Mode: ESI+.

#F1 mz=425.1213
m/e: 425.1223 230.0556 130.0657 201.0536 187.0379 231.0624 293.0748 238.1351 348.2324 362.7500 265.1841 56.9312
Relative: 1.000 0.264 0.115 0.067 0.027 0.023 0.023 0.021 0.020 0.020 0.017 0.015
Ion C21H22NaO8+, likely [M+Na]+ of C21H22O8; structure open. (p = 0.87). Observed at 821 s.
Fragment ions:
- 425.1223: precursor
- 230.0556: C11H11NaO4+•
- 201.0536: C10H10NaO3+
- 187.0379: C9H8NaO3+

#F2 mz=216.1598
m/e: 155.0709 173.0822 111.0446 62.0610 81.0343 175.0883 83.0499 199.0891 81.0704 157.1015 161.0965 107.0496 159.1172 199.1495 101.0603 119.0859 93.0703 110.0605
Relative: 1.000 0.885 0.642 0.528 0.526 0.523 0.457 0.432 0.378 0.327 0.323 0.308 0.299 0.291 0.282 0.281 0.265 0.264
Ion formula probably C11H22NO3+. (p = 0.65). Observed at 821 s.
Fragment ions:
- 119.0859: C9H11+ (C2H11NO3 lost)
- 111.0446: C6H7O2+
- 110.0605: C6H8NO+
- 107.0496: C7H7O+
- 101.0603: C5H9O2+
- 93.0703: C7H9+
- 83.0499: C5H7O+
- 81.0704: C6H9+
- 81.0343: C5H5O+
- 62.0610: C2H8NO+

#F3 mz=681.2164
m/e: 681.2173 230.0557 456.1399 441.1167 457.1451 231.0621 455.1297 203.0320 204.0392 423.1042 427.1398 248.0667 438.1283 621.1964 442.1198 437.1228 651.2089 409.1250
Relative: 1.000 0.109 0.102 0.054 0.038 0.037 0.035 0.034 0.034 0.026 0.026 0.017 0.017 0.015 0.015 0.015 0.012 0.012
Ion C33H38NaO14+, likely [M+Na]+ of C33H38O14; structure open. Observed at 822 s.

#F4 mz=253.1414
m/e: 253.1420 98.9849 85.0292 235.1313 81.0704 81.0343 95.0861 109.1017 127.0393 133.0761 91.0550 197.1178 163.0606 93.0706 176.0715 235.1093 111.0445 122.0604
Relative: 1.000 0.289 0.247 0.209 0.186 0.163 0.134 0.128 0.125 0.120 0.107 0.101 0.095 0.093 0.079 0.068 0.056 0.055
Neutral losses: H2O to 235.1313. Low-mass fragments fit 109.1017 C8H13+, 95.0861 C7H11+, 85.0292 C4H5O2+, 81.0704 C6H9+. Formula candidates: C12H22NaO4+ (score 0.31, explains 75%). Observed at 823 s.

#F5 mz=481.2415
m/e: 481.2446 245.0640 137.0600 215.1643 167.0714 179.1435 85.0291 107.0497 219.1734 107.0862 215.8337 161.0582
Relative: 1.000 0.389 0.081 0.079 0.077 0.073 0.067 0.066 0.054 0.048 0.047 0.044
Formula candidates: C23H38NaO9+ (score 0.58, explains 84%). Top candidate: [M+Na]+ of C23H38O9. If C23H38NaO9+: peaks explained: 245.0640 C8H14NaO7+, 219.1734 C13H24NaO+, 179.1435 C12H19O+, 167.0714 C9H11O3+, 161.0582 C8H10NaO2+, 137.0600 C8H9O2+, 107.0862 C8H11+, 107.0497 C7H7O+, 85.0291 C4H5O2+. Observed at 824 s.

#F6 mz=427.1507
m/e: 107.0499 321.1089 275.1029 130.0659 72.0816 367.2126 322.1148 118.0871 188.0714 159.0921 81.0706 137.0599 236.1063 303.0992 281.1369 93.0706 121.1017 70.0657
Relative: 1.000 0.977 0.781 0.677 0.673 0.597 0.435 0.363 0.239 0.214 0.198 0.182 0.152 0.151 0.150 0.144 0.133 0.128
Ion C22H23N2O7+, likely [M+H]+ of C22H22N2O7; structure open. Likely class: Carboxylic acids and derivatives. (p = 0.88). Observed at 826 s.
Fragment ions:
- 321.1089: C15H17N2O6+
- 303.0992: C15H15N2O5+
- 236.1063: C13H16O4+•
- 188.0714: C11H10NO2+
- 159.0921: C10H11N2+
- 137.0599: C8H9O2+
- 130.0659: C9H8N+
- 121.1017: C9H13+
- 118.0871: C5H12NO2+
- 107.0499: C7H7O+
- 93.0706: C7H9+
- 81.0706: C6H9+
- 72.0816: C4H10N+
- 70.0657: C4H8N+

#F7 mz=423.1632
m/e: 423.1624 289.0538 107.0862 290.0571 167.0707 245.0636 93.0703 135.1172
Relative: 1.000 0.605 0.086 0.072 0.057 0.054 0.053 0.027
Low-mass fragments fit 107.0862 C8H11+, 93.0703 C7H9+. Observed at 826 s.

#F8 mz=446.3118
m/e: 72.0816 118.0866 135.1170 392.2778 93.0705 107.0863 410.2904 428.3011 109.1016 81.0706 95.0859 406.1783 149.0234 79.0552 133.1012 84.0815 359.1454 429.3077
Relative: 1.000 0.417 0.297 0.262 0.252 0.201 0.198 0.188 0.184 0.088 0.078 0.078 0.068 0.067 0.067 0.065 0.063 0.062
Ion C23H44NO7+, likely [M+H]+ of C23H43NO7; structure open. (p = 0.75). Observed at 826 s.
Fragment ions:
- 149.0234: C8H5O3+
- 135.1170: C10H15+
- 133.1012: C10H13+
- 118.0866: C5H12NO2+
- 109.1016: C8H13+
- 107.0863: C8H11+
- 95.0859: C7H11+
- 93.0705: C7H9+
- 84.0815: C5H10N+
- 81.0706: C6H9+
- 79.0552: C6H7+
- 72.0816: C4H10N+

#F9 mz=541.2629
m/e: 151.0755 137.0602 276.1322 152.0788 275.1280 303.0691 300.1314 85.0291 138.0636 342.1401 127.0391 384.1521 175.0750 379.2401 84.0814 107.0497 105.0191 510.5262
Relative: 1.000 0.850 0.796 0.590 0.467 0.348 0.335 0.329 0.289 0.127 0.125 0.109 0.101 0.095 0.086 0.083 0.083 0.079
Ion formula C25H42NaO11+; adduct and structure open. This scan alone may not settle the call. Observed at 826 s.

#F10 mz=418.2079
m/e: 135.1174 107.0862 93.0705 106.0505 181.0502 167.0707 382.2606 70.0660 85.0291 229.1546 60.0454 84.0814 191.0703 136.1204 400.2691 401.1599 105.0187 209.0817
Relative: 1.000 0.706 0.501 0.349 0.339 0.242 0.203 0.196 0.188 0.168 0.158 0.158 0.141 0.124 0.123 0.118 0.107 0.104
Ion formula probably C19H32NO9+. (p = 0.79). Observed at 828 s.
Fragment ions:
- 209.0817: C11H13O4+
- 181.0502: C9H9O4+
- 167.0707: C9H11O3+
- 135.1174: C10H15+
- 107.0862: C8H11+
- 105.0187: C3H5O4+
- 93.0705: C7H9+
- 85.0291: C4H5O2+

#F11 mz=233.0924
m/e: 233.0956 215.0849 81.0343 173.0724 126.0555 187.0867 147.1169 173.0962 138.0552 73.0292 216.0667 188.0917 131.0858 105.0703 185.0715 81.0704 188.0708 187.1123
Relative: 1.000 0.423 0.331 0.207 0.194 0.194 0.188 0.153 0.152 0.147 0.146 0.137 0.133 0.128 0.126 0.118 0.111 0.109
Neutral losses: NH3 to 216.0667, CH3NO to 188.0708, CH2O2 to 187.0867, C2H4O2 to 173.0724. Low-mass fragments fit 131.0858 C10H11+, 126.0555 C6H8NO2+, 105.0703 C8H9+, 81.0704 C6H9+, 81.0343 C5H5O+, 73.0292 C3H5O2+. Observed at 828 s.

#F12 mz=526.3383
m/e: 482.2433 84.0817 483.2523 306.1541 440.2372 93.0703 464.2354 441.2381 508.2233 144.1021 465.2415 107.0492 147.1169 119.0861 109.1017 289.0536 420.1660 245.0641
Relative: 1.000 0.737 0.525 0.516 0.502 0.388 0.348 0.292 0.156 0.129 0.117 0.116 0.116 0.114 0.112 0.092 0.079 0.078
Ion formula probably C28H48NO8+. This scan alone may not settle the call. Observed at 829 s.

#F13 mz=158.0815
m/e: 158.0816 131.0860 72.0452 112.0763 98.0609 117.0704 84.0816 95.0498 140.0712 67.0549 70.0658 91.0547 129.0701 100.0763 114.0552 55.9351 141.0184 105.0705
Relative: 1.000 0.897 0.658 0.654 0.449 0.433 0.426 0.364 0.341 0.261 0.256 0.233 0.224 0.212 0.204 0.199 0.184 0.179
Ion C7H12NO3+, likely [M+H]+ of C7H11NO3; structure open. (p = 0.75). Observed at 831 s.
Fragment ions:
- 158.0816: precursor
- 140.0712: C7H10NO2+ (H2O lost)
- 114.0552: C5H8NO2+ (C2H4O lost)
- 112.0763: C6H10NO+ (CH2O2 lost)
- 100.0763: C5H10NO+ (C2H2O2 lost)
- 98.0609: C5H8NO+ (C2H4O2 lost)
- 95.0498: C6H7O+ (CH5NO2 lost)
- 84.0816: C5H10N+ (C2H2O3 lost)
- 72.0452: C3H6NO+ (C4H6O2 lost)
- 70.0658: C4H8N+ (C3H4O3 lost)
- 67.0549: C5H7+ (C2H5NO3 lost)

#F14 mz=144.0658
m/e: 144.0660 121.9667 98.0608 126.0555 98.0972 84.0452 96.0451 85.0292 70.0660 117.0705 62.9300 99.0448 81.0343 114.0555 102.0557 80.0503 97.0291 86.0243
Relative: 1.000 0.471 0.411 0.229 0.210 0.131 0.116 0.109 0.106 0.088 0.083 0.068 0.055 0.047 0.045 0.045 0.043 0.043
Ion formula C6H10NO3+; adduct and structure open. (p = 1.00). Observed at 833 s.
Fragment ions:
- 144.0660: precursor
- 126.0555: C6H8NO2+ (H2O lost)
- 114.0555: C5H8NO2+ (CH2O lost)
- 102.0557: C4H8NO2+ (C2H2O lost)
- 99.0448: C5H7O2+ (CH3NO lost)
- 98.0608: C5H8NO+ (CH2O2 lost)
- 97.0291: C5H5O2+ (CH5NO lost)
- 96.0451: C5H6NO+ (CH4O2 lost)
- 86.0243: C3H4NO2+ (C3H6O lost)
- 85.0292: C4H5O2+ (C2H5NO lost)
- 84.0452: C4H6NO+ (C2H4O2 lost)
- 81.0343: C5H5O+ (CH5NO2 lost)
- 80.0503: C5H6N+ (CH2O2 + H2O lost)
- 70.0660: C4H8N+ (C2H2O3 lost)

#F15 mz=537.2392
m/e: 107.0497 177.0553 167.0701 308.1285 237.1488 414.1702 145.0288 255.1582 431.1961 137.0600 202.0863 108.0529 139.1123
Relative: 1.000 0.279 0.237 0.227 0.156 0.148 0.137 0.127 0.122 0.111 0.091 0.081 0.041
Ion C33H33N2O5+, likely [M+H]+ of C33H32N2O5; structure open. (p = 0.88). Observed at 835 s.
Fragment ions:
- 177.0553: C10H9O3+
- 145.0288: C9H5O2+
- 139.1123: C9H15O+
- 137.0600: C8H9O2+
- 107.0497: C7H7O+

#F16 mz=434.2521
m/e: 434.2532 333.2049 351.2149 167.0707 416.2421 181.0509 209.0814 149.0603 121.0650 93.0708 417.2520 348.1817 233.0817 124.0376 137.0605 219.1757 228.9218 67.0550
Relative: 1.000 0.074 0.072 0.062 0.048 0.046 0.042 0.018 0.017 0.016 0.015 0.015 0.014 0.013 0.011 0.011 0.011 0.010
Ion formula probably C22H37NNaO6+. (p = 0.51). Observed at 835 s.
Fragment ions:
- 434.2532: precursor
- 417.2520: C22H36NNaO5+•
- 416.2421: C22H35NNaO5+ (H2O lost)
- 333.2049: C18H30NaO4+
- 233.0817: C13H13O4+
- 219.1757: C15H23O+
- 209.0814: C11H13O4+
- 181.0509: C9H9O4+
- 167.0707: C9H11O3+
- 149.0603: C9H9O2+
- 137.0605: C8H9O2+
- 124.0376: C4H7NNaO2+
- 121.0650: C8H9O+
- 93.0708: C7H9+
- 67.0550: C5H7+

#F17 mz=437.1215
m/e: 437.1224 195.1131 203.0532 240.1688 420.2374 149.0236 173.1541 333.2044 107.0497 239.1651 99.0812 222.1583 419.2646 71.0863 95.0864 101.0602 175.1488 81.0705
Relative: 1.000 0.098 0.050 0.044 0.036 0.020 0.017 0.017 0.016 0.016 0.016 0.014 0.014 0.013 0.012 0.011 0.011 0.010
Ion formula C19H26KO9+; adduct and structure open. Another ion of the same compound would help confirm this. Observed at 836 s.

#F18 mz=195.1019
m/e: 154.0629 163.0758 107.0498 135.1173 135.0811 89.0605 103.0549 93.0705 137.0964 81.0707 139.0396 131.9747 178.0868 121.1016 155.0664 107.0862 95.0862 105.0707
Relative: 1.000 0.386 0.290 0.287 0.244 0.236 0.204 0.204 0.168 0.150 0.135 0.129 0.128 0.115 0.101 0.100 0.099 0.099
Likely Methoxyeugenol, C=CCc1cc(OC)c(O)c(OC)c1 or a close isomer (C11H14O3, [M+H]+). (p = 0.74). Observed at 837 s.
Possible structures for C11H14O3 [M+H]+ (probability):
- Methoxyeugenol, C=CCc1cc(OC)c(O)c(OC)c1, p=0.21
- none of these, p=0.79
Fragment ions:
- 163.0758: C10H11O2+ (CH4O lost)
- 154.0629: C8H10O3+•
- 139.0396: C7H7O3+ (C4H8 lost)
- 137.0964: C9H13O+ (C2H2O2 lost)
- 135.0811: C9H11O+ (C2H4O2 lost)
- 121.1016: C9H13+ (C2H2O3 lost)
- 107.0862: C8H11+ (C3H4O3 lost)
- 107.0498: C7H7O+ (C4H8O2 lost)
- 105.0707: C8H9+ (C3H6O3 lost)
- 103.0549: C8H7+ (C3H8O3 lost)
- 95.0862: C7H11+
- 93.0705: C7H9+
- 81.0707: C6H9+

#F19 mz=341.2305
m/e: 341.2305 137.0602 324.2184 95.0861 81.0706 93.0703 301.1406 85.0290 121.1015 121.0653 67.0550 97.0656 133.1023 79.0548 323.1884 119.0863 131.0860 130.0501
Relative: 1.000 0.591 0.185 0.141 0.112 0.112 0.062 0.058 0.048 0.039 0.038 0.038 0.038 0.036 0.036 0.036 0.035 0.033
Ion formula probably C17H34NaO5+. (p = 0.59). Observed at 837 s.
Fragment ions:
- 341.2305: precursor
- 137.0602: C8H9O2+
- 133.1023: C10H13+
- 131.0860: C10H11+
- 121.1015: C9H13+
- 121.0653: C8H9O+
- 119.0863: C9H11+
- 97.0656: C6H9O+
- 95.0861: C7H11+
- 93.0703: C7H9+
- 85.0290: C4H5O2+
- 81.0706: C6H9+
- 79.0548: C6H7+
- 67.0550: C5H7+

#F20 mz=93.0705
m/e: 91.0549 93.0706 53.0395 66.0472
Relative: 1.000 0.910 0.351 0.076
Ion formula C7H9+; adduct and structure open. Observed at 839 s.

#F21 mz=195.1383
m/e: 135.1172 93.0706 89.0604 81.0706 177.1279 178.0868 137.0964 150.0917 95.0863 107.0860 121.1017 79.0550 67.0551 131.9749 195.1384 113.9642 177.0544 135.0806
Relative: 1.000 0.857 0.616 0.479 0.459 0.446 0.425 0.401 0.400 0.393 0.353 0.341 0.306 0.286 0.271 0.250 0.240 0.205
Ion C12H19O2+, likely [M+H]+ of C12H18O2; structure open. (p = 0.85). Observed at 842 s.
Possible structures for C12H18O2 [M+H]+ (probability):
- C=C(C)C1CC=C(C)C(OC(C)=O)C1, p=0.12
- none of these, p=0.88
Fragment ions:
- 195.1384: precursor
- 177.1279: C12H17O+ (H2O lost)
- 137.0964: C9H13O+ (C3H6O lost)
- 135.1172: C10H15+ (C2H4O2 lost)
- 135.0806: C9H11O+ (C3H8O lost)
- 121.1017: C9H13+ (C3H6O2 lost)
- 107.0860: C8H11+ (C4H8O2 lost)
- 95.0863: C7H11+
- 93.0706: C7H9+
- 81.0706: C6H9+
- 79.0550: C6H7+
- 67.0551: C5H7+

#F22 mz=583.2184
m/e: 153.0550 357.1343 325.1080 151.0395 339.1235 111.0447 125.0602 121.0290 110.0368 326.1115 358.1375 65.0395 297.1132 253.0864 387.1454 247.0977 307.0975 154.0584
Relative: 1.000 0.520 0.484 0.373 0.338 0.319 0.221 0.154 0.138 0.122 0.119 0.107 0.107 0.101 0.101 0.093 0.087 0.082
Ion formula probably C31H35O11+. (p = 0.81). Observed at 844 s.
Fragment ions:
- 387.1454: C21H23O7+
- 357.1343: C20H21O6+
- 325.1080: C19H17O5+
- 307.0975: C19H15O4+
- 297.1132: C18H17O4+
- 253.0864: C16H13O3+
- 247.0977: C14H15O4+
- 153.0550: C8H9O3+
- 151.0395: C8H7O3+
- 125.0602: C7H9O2+
- 121.0290: C7H5O2+
- 111.0447: C6H7O2+
- 110.0368: C6H6O2+•
- 65.0395: C5H5+

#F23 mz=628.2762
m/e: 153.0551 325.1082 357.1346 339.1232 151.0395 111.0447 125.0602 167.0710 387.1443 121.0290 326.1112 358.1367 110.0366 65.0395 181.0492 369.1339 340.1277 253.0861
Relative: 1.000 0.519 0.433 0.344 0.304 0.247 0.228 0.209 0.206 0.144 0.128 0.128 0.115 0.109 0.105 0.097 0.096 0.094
Low-mass fragments fit 153.0551 C8H9O3+, 151.0395 C8H7O3+, 125.0602 C7H9O2+, 111.0447 C6H7O2+. Observed at 844 s.

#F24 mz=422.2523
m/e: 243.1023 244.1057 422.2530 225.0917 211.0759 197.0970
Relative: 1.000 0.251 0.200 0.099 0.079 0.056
Ion formula probably C21H37NNaO6+. Another ion of the same compound would help confirm this. Much of the strong signal is not assigned to this ion. Observed at 848 s.

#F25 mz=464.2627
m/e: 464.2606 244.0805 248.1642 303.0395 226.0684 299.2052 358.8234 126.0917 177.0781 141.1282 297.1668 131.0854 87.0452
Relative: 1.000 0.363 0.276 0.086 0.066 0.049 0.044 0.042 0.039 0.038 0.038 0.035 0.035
Low-mass fragments fit 141.1282 C9H17O+, 126.0917 C7H12NO+. Observed at 848 s.

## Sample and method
Source: Cyrtopodium glutiniferum
MS platform: Q Exactive Plus
Study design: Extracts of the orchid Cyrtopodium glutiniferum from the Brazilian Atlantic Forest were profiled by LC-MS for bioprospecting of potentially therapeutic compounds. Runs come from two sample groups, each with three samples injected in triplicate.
Preparation in this study: Orchid extracts analysed on a Q Exactive Plus mass spectrometer.
Title: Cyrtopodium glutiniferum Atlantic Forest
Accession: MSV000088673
